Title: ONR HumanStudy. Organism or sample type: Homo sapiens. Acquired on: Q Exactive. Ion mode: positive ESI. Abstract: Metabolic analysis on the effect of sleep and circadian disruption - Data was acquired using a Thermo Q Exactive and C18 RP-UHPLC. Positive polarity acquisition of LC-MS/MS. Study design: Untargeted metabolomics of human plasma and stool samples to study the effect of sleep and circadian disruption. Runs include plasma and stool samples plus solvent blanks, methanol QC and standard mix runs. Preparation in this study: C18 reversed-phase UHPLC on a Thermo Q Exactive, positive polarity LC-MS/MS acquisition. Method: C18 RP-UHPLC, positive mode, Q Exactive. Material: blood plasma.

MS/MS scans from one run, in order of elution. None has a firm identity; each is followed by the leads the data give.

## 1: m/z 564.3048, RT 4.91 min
* mz 104.1069 intens 1000 = C5H14NO+
* mz 505.2322 intens 239 = C25H39NaO7P+ (C3H9N lost)
* mz 86.0963 intens 175 = C5H12N+
* mz 146.9818 intens 148 = C2H5NaO4P+
* mz 184.0733 intens 97
* mz 506.2354 intens 84
* mz 105.1115 intens 45
What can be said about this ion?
Tentatively the lipid LPC 20:5 (C28H48NO7P, [M+Na]+). (p = 0.50)

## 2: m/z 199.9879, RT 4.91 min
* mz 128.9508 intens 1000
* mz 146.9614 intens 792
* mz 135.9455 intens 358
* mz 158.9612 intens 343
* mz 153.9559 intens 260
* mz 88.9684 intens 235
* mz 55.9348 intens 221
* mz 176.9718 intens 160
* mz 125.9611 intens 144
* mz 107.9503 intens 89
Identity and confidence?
Reads as inorganic or metal-containing ion. (p = 0.80)

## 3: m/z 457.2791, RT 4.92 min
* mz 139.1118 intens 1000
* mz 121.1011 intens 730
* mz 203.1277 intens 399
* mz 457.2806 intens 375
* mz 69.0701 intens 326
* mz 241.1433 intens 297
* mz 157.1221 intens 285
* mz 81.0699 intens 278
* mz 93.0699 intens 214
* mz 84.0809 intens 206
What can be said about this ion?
By mass alone: 121.1011 C9H13+, 93.0699 C7H9+, 84.0809 C5H10N+, 81.0699 C6H9+, 69.0701 C5H9+. Commonly read as 84.0809 (lysine or pipecolate immonium), though other structures fit.

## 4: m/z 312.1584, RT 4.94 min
* mz 227.0701 intens 1000 = C14H11O3+ (piece *C(=O)C=CC=CC=Cc1ccc2c(c1)OCO2)
* mz 112.0756 intens 496 = C6H10NO+ (piece *C(=O)N1CCCCC1)
* mz 169.0647 intens 492 = C12H9O+
* mz 312.1583 intens 213 = C19H22NO3+ (precursor)
* mz 199.0755 intens 207 = C13H11O2+ (piece *C=CC=CC=Cc1ccc2c(c1)OCO2)
* mz 141.0699 intens 190 = C11H9+
* mz 197.0598 intens 179 = C13H9O2+
* mz 228.0735 intens 169
* mz 69.0701 intens 162 = C5H9+
* mz 131.0492 intens 91 = C9H7O+
Best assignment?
[M+H]+ of C19H21NO3, probably Piperettine, O=C(C=CC=CC=Cc1ccc2c(c1)OCO2)N1CCCCC1. Likely class: Benzodioxoles. (p = 0.72).
Candidates for C19H21NO3 [M+H]+, with the chance of each: 0.72 Piperettine, O=C(C=CC=CC=Cc1ccc2c(c1)OCO2)N1CCCCC1 | 0.28 other

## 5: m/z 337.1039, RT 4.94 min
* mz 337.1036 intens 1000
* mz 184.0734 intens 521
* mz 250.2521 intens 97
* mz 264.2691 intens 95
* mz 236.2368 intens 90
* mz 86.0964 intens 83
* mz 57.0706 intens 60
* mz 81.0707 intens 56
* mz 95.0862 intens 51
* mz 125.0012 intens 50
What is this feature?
By mass alone: 95.0862 C7H11+, 86.0964 C5H12N+, 81.0707 C6H9+, 57.0706 C4H9+.

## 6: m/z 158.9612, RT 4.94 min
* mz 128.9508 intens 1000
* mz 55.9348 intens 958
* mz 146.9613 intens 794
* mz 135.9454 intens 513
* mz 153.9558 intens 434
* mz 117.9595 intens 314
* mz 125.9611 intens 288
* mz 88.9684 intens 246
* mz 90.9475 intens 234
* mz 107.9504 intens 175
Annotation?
Reads as inorganic or metal-containing ion. (p = 0.80)

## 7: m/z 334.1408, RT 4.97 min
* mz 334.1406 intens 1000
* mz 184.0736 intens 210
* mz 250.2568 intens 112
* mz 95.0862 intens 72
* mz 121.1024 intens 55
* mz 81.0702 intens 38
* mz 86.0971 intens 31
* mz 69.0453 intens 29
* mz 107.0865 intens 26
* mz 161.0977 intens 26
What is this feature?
By mass alone: 107.0865 C8H11+, 95.0862 C7H11+, 86.0971 C5H12N+, 81.0702 C6H9+, 69.0453 C3H5N2+.

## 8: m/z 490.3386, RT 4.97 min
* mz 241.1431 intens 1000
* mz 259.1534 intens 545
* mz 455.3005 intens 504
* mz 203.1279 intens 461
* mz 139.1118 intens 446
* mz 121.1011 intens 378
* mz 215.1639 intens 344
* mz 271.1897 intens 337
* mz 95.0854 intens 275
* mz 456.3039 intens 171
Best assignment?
Losses from the precursor: H2O + NH3 to 455.3005. By mass alone: 121.1011 C9H13+, 95.0854 C7H11+. Formula candidates: C25H48NO8+ (92% of fragment height).
